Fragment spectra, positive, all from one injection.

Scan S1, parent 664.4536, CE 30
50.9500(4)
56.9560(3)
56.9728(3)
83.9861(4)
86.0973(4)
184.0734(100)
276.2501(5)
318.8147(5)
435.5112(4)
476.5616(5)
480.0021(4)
Tentative composition C34H67NO9P+. (p = 0.71). Elutes at 103 s.
Structure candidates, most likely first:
- COCCCCCCCCCCCC(=O)OCC(COP(=O)([O-])OCC[N+](C)(C)C)OC(=O)CCCCCCCCCCCOC as [M+H-H2O]+ (11%)
- CCCCCCCCCCCCCCCC(=O)OCCC(COP(=O)(O)OCC[N+](C)(C)C)OC(=O)CCCCCCCC=O as [M]+ (5%)
- not listed (84%)
Peak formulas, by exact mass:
- 86.0973: C5H12N+
- 184.0734: C5H15NO4P+

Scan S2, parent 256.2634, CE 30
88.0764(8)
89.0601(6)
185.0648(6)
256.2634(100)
Ion formula C16H34NO+; adduct and structure open. Elutes at 105 s.

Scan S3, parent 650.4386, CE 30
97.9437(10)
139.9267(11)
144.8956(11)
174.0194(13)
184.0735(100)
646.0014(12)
Tentatively the lipid PC 25:1;O (C33H64NO9P, [M+H]+). (p = 0.51). Elutes at 106 s.
Peak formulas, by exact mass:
- 184.0735: C5H15NO4P+

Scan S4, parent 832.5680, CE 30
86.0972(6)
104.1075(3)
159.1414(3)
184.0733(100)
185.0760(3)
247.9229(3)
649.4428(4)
C44H83NO11P+; most likely C44H82NO11P as [M+H]+. No structure assigned. Class: Glycerophospholipids. (p = 0.70). Elutes at 107 s.
Structure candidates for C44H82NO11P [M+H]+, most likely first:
- p-isopgf2-pc, CCCCCCCCCCCCCCCC(=O)OCC(COP(=O)([O-])OCC[N+](C)(C)C)OC(=O)CCCC=CCC1C(O)CC(O)C1C=CC(O)CCCCC (10%)
- CCCCCCCCCCCCCCCC(=O)OC(COC(=O)CCCCCCC1C(O)CC(=O)C1C=CC(O)CCCCC)COP(=O)([O-])OCC[N+](C)(C)C (3%)
- not listed (87%)
Peak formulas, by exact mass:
- 86.0972: C5H12N+
- 184.0733: C5H15NO4P+

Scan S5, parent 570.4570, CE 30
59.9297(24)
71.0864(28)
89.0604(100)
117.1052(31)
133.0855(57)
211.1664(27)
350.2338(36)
Tentative composition C29H64NO9+. This scan alone may not settle the call. Elutes at 107 s.

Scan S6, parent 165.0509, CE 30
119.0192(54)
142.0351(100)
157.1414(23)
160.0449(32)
Likely magnesium adduct ion: MgC6H9N2O2+. (p = 0.76). Elutes at 108 s.

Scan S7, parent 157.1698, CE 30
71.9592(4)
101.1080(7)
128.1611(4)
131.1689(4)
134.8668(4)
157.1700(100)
Tentative composition C9H21N2+. Elutes at 108 s.

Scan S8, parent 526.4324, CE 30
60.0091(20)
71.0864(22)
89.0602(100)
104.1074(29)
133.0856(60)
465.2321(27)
Ion formula C27H60NO8+; adduct and structure open. Class: Organooxygen compounds. This scan alone may not settle the call. (p = 0.98). Elutes at 109 s.
Peak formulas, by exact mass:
- 71.0864: C5H11+

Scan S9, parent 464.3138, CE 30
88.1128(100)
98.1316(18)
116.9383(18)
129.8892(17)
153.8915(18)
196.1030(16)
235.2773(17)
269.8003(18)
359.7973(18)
Ion formula C23H47NO6P+; adduct and structure open. This scan alone may not settle the call. Some main peaks are unassigned, so the spectrum may be mixed. Elutes at 110 s.

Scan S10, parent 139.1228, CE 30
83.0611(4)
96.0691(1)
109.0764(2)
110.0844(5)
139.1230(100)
C8H15N2+; most likely C8H14N2 as [M+H]+. No structure assigned. (p = 0.81). Elutes at 110 s.
Peak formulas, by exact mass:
- 83.0611: C4H7N2+ (loss of C4H8)
- 109.0764: C6H9N2+ (loss of C2H6)
- 139.1230: C8H15N2+ (precursor)

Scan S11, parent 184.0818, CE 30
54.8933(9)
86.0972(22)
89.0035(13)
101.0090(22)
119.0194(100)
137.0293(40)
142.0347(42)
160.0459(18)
Likely magnesium adduct ion: MgC7H14NO3+. (p = 0.67). Elutes at 113 s.

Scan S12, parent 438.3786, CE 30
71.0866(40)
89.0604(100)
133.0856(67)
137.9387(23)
Tentative composition C23H52NO6+. (p = 0.53). Elutes at 114 s.
Structure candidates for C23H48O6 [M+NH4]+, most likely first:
- 2-[2-[2-[2-(2-tridecoxyethoxy)ethoxy]ethoxy]ethoxy]ethanol, CCCCCCCCCCCCCOCCOCCOCCOCCOCCO (13%)
- CCCCCCCCOCCOCCOCCOCCOCCOCCCCC (4%)
- CCCCCCCCOCCOCCOCCOCCOCCOCC(C)CC (3%)
- not listed (80%)
Peak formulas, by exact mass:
- 71.0866: C5H11+

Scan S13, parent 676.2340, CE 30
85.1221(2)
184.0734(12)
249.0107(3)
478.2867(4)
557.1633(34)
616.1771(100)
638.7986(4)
Ranked ion formulas (unconfirmed): C22H48NO18P2+ 0.11; C27H44NNaO15P+ 0.11. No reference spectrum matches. Elutes at 115 s.

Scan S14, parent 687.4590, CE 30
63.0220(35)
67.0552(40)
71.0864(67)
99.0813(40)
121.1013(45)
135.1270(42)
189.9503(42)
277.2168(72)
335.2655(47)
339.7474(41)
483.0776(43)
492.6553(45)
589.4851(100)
Likely the lipid PA 34:3;O (C37H67O9P, [M+H]+). This scan alone may not settle the call. (p = 0.79). Elutes at 115 s.
Peak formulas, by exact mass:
- 67.0552: C5H7+
- 71.0864: C5H11+
- 99.0813: C6H11O+
- 121.1013: C9H13+
- 277.2168: C18H29O2+
- 589.4851: C37H65O5+ (loss of H3PO4)

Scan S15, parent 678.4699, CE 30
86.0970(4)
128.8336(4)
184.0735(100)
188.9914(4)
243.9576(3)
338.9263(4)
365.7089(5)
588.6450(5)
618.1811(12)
Tentative composition C35H69NO9P+. Class: Glycerophospholipids. (p = 0.89). Elutes at 116 s.
Peak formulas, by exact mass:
- 86.0970: C5H12N+
- 184.0735: C5H15NO4P+

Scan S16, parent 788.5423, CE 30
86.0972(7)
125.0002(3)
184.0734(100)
Likely the lipid PS 36:2 (C42H78NO10P, [M+H]+). (p = 0.85). Elutes at 116 s.
Peak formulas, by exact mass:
- 86.0972: C5H12N+
- 184.0734: C5H15NO4P+

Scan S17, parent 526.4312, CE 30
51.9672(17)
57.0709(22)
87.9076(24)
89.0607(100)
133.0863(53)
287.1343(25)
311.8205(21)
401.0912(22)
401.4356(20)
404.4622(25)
Tentative composition C27H60NO8+. (p = 0.59). Elutes at 118 s.
Structure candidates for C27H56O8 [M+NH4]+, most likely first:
- CCCCCCCCCCCCCOCCOCCOCCOCCOCCOCCOCCO (11%)
- CC(C)CCCCCCCCCCOCCOCCOCCOCCOCCOCCOCCO (3%)
- not listed (86%)
Peak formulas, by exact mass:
- 57.0709: C4H9+

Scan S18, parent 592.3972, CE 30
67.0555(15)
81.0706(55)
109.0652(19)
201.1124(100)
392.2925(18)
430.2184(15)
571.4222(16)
Tentative composition C30H59NO8P+. (p = 0.72). Elutes at 119 s.
Peak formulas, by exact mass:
- 67.0555: C5H7+
- 81.0706: C6H9+
- 109.0652: C7H9O+
- 201.1124: C10H17O4+
- 392.2925: C20H43NO4P+

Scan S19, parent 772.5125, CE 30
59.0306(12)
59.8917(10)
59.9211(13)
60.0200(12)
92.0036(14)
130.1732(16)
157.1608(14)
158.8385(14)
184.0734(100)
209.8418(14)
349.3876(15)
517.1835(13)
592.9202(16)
Likely the lipid PS 35:3 (C41H74NO10P, [M+H]+). Some main peaks are unassigned, so the spectrum may be mixed. Elutes at 119 s.

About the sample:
Organism: Homo sapiens
MS platform: Thermo Q Exactive Orbitrap
Sample metadata: extract: methanol; method: reversed-phase C18, positive mode; material: whole blood; clinical group: MSUD after liver transplant; chromatography: Reversed phase; Phenomenex Kinetex C18 (30 x 2.1mm,1.7um); sample source: Whole blood
Study: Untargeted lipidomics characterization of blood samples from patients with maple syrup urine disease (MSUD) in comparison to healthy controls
